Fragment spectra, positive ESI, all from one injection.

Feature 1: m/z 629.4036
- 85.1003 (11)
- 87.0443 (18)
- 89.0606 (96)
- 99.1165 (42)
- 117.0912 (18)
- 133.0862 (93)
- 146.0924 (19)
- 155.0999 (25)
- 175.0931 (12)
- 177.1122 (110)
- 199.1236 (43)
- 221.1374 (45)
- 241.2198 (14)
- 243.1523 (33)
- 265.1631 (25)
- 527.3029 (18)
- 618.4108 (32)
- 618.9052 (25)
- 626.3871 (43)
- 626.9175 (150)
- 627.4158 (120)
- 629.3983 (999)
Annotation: By mass alone: 117.0912 C6H13O2+, 99.1165 C7H15+, 87.0443 C4H7O2+, 85.1003 C6H13+. Retention time: 6.2 min.

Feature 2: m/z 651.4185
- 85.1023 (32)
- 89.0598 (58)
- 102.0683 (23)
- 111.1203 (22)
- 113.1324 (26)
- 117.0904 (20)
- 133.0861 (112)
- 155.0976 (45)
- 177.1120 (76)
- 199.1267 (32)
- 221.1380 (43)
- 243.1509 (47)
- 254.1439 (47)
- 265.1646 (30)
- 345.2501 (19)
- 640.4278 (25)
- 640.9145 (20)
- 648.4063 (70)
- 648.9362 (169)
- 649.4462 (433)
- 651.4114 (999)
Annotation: By mass alone: 113.1324 C8H17+, 89.0598 C4H9O2+. Retention time: 6.2 min.

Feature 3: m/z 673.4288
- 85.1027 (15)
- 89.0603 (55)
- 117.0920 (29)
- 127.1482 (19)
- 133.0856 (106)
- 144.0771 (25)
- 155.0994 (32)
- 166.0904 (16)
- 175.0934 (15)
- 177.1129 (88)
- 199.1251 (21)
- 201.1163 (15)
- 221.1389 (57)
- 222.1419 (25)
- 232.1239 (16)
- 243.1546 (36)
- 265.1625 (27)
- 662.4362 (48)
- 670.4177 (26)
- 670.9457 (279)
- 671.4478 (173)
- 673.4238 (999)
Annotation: By mass alone: 127.1482 C9H19+, 89.0603 C4H9O2+. Possible markers: 89.0603 (polyethylene glycol unit). Retention time: 6.2 min.

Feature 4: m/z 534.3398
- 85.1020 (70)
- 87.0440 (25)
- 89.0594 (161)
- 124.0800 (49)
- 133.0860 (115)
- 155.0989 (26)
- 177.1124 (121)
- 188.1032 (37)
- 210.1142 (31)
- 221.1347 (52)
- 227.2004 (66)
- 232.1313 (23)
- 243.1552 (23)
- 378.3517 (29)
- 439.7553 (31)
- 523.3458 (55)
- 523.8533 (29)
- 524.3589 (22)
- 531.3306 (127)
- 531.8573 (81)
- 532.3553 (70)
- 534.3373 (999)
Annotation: By mass alone: 89.0594 C4H9O2+, 87.0440 C4H7O2+. Possible markers: 89.0594 (polyethylene glycol unit). Retention time: 6.0 min.

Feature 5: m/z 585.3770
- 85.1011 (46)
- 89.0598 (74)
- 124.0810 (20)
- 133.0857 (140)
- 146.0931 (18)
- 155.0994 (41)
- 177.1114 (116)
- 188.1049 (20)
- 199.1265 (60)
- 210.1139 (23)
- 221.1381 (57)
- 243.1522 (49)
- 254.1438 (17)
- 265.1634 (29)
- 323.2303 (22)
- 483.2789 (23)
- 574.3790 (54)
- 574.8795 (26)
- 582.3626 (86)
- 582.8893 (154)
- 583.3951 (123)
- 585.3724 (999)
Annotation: Tentative composition C33H54NaO7+. This scan alone may not settle the call. Retention time: 6.2 min.

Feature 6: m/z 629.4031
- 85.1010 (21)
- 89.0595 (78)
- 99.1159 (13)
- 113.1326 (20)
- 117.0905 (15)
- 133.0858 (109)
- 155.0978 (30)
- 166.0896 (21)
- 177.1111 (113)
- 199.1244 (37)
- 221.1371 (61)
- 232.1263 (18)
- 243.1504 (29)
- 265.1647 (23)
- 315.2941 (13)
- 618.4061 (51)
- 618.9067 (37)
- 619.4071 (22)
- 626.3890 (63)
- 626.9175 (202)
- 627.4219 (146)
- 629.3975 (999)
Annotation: By mass alone: 113.1326 C8H17+, 89.0595 C4H9O2+, 85.1010 C6H13+. Possible markers: 89.0595 (polyethylene glycol unit). Retention time: 6.2 min.

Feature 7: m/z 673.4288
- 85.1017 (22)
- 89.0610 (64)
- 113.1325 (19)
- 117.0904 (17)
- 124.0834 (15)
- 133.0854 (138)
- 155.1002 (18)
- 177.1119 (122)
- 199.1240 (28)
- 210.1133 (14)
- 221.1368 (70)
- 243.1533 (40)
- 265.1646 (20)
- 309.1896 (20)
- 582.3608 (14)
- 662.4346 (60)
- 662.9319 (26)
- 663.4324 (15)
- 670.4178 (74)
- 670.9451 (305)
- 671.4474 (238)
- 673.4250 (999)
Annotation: By mass alone: 113.1325 C8H17+, 85.1017 C6H13+. Retention time: 6.2 min.

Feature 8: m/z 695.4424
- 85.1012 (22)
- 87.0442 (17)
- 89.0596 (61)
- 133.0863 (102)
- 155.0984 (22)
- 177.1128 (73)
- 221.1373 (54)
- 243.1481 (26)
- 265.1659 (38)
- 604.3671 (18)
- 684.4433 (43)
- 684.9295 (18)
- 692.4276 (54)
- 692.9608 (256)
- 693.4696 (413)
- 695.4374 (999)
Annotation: By mass alone: 89.0596 C4H9O2+, 85.1012 C6H13+. Retention time: 6.2 min.

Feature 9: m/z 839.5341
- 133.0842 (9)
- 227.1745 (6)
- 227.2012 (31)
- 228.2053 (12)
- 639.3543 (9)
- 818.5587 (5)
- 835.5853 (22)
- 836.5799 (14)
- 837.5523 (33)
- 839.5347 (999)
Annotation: Tentative composition C40H80NaO16+. Another ion of the same compound would help confirm this. Retention time: 6.1 min.

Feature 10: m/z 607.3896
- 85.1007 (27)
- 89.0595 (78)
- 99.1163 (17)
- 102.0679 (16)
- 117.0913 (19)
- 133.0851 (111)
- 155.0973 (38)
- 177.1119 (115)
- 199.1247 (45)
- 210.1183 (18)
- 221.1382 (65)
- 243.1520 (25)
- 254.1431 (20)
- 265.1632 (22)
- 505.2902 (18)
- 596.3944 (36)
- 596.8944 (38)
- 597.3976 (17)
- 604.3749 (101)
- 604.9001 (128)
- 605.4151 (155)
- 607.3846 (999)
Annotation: By mass alone: 117.0913 C6H13O2+, 99.1163 C7H15+, 89.0595 C4H9O2+, 85.1007 C6H13+. Possible markers: 89.0595 (polyethylene glycol unit). Retention time: 6.2 min.

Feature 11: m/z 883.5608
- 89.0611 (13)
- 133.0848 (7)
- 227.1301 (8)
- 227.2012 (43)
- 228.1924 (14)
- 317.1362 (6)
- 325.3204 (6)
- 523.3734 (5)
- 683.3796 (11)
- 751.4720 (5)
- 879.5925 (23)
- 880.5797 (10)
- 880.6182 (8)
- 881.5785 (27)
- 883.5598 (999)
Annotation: Tentative composition C42H84NaO17+. Another ion of the same compound would help confirm this. Retention time: 6.1 min.

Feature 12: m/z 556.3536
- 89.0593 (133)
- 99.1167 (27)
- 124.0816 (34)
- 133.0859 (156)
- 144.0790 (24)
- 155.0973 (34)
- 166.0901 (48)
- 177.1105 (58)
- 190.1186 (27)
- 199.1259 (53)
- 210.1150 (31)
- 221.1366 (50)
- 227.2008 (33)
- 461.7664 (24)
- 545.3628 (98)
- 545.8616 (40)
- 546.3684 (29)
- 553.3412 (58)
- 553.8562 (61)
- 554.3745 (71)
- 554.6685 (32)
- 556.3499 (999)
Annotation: By mass alone: 99.1167 C7H15+, 89.0593 C4H9O2+. Possible markers: 89.0593 (polyethylene glycol unit). Retention time: 6.0 min.

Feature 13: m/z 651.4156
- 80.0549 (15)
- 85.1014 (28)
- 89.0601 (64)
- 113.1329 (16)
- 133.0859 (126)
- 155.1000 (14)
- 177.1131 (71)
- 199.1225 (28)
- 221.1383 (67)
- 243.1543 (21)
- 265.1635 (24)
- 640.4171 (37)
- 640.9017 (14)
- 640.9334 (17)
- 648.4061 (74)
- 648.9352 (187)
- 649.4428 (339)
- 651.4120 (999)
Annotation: By mass alone: 89.0601 C4H9O2+, 85.1014 C6H13+. Possible markers: 89.0601 (polyethylene glycol unit). Retention time: 6.2 min.

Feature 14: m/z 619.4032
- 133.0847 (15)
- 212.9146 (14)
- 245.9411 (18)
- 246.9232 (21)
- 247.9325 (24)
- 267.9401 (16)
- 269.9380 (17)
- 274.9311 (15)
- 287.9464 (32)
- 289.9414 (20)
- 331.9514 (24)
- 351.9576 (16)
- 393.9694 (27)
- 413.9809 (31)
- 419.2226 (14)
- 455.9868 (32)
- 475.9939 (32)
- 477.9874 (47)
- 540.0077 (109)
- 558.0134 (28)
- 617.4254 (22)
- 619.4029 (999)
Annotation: Tentative composition C30H60NaO11+. This scan alone may not settle the call. Retention time: 6.1 min.

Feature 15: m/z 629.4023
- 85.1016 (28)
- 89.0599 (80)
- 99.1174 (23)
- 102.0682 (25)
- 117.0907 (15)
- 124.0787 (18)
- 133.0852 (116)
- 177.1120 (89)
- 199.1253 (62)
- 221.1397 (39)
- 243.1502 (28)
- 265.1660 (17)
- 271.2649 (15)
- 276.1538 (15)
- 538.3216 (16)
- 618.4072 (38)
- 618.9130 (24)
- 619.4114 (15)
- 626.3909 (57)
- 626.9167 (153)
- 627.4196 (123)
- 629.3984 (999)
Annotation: By mass alone: 117.0907 C6H13O2+, 99.1174 C7H15+, 89.0599 C4H9O2+, 85.1016 C6H13+. Possible markers: 89.0599 (polyethylene glycol unit). Retention time: 6.2 min.

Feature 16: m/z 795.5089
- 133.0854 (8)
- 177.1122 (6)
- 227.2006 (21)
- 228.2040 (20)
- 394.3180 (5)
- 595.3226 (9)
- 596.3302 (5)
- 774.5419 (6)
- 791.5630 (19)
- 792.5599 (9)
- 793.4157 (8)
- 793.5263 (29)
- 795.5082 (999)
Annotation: Tentative composition C38H76NaO15+. Another ion of the same compound would help confirm this. Retention time: 6.1 min.

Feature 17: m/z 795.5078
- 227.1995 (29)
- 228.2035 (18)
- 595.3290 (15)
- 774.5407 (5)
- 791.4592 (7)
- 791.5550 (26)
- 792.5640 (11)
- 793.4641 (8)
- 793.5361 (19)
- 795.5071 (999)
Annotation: Ion formula C38H76NaO15+; adduct and structure open. Another ion of the same compound would help confirm this. Retention time: 6.1 min.

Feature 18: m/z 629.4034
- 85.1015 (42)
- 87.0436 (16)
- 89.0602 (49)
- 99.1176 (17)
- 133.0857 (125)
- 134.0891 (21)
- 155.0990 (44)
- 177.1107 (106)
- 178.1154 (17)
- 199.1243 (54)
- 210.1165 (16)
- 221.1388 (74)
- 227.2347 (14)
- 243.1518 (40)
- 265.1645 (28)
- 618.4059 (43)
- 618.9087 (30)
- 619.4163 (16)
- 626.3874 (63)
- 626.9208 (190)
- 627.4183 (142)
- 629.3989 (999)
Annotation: By mass alone: 89.0602 C4H9O2+, 87.0436 C4H7O2+, 85.1015 C6H13+. Possible markers: 89.0602 (polyethylene glycol unit). Retention time: 6.2 min.

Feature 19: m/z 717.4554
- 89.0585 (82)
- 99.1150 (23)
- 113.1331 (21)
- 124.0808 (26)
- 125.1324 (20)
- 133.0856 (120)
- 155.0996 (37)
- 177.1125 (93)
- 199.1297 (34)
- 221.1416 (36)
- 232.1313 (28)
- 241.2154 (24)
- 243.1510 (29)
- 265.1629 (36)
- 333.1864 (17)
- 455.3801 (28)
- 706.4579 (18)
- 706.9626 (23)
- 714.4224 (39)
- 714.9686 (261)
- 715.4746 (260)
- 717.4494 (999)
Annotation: By mass alone: 125.1324 C9H17+. Retention time: 6.2 min.

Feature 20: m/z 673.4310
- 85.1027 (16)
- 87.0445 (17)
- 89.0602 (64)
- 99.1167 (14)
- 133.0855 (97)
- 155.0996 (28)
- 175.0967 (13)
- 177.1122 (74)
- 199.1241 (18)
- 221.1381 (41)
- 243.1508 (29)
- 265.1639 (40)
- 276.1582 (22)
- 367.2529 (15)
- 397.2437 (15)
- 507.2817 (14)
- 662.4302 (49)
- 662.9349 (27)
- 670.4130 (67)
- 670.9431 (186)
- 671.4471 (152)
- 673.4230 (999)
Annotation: By mass alone: 99.1167 C7H15+, 89.0602 C4H9O2+, 87.0445 C4H7O2+. Possible markers: 89.0602 (polyethylene glycol unit). Retention time: 6.2 min.

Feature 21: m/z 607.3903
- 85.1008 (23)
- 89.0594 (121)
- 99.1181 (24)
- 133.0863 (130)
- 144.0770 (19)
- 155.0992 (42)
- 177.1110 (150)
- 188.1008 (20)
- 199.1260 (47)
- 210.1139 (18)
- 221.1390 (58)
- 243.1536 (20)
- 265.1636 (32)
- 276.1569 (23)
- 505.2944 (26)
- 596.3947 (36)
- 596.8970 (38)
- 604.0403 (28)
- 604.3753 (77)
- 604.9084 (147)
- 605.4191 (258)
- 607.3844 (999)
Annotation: By mass alone: 89.0594 C4H9O2+, 85.1008 C6H13+. Possible markers: 89.0594 (polyethylene glycol unit). Retention time: 6.2 min.

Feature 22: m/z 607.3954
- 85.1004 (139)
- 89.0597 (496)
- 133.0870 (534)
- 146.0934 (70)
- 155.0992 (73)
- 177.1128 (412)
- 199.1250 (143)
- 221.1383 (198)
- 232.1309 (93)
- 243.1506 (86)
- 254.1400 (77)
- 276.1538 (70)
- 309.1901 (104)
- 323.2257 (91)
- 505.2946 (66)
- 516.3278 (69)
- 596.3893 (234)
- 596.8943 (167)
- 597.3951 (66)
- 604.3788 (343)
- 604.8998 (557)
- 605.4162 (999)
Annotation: By mass alone: 89.0597 C4H9O2+, 85.1004 C6H13+. Possible markers: 89.0597 (polyethylene glycol unit). Retention time: 6.2 min.
